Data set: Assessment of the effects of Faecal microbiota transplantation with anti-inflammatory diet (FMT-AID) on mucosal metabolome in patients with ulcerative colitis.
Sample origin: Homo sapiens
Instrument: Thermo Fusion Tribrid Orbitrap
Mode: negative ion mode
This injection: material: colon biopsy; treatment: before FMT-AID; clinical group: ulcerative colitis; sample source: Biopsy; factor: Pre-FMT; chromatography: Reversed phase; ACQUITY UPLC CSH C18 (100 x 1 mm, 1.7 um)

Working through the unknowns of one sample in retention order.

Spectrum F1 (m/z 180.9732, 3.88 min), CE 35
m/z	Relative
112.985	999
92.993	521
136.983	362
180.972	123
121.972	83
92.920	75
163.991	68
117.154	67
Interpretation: Mass differences fit CO2 to 136.983. [M-H+HCOONa]- of C2HF3O2, probably Trifluoroacetic acid, O=C(O)C(F)(F)F. Likely class: Carboxylic acids and derivatives. Another ion of the same compound would help confirm this. The spectrum may be mixed.

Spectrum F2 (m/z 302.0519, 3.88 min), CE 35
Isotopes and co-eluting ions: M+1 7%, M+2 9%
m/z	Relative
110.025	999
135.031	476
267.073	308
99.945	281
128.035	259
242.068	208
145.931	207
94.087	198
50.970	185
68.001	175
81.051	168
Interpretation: Best ion formula, uncertain: C11H12NO9-. This scan alone may not settle the call.

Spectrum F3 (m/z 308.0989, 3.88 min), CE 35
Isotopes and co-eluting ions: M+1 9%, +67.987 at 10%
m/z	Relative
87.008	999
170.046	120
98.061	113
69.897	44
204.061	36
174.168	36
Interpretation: Assigned ions: 170.046 C7H8NO4-, 98.061 C5H8NO-, 87.008 C3H3O3-. [M-H]- of C11H19NO9; best candidate, uncertain: N-acetylneuraminate, CC(=O)NC1C(O)CC(O)(C(=O)O)OC1C(O)C(O)CO. Likely class: Organooxygen compounds.
Chance of each structure for C11H19NO9 [M-H]-: N-acetylneuraminate, CC(=O)NC1C(O)CC(O)(C(=O)O)OC1C(O)C(O)CO: 0.53 | Aceneuramic acid, CC(=O)NC(C(O)CC(=O)C(=O)O)C(O)C(O)C(O)CO: 0.08 | other: 0.39

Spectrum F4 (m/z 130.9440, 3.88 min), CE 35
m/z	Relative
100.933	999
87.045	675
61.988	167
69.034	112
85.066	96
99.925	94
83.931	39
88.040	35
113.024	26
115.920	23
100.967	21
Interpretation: Reads as inorganic or metal-containing ion. This scan alone may not settle the call. The spectrum may be mixed.

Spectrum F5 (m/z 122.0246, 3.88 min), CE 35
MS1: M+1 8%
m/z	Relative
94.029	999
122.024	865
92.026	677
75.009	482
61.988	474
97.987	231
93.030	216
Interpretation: Mass differences fit CO to 94.029. No formula scored well. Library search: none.

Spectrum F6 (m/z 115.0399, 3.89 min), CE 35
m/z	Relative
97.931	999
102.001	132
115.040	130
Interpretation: Composition C5H7O3-; not identified further. May be an in-source fragment. Some main peaks are unassigned, so the spectrum may be mixed. The spectrum may be mixed.

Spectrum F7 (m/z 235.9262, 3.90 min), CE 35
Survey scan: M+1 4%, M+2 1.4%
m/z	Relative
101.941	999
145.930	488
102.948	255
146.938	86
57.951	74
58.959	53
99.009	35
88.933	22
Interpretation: Reads as inorganic or metal-containing ion.

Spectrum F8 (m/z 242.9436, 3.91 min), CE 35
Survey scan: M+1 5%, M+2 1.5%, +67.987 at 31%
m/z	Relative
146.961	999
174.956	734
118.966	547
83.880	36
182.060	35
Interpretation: Reads as inorganic or metal-containing ion. This scan alone may not settle the call.
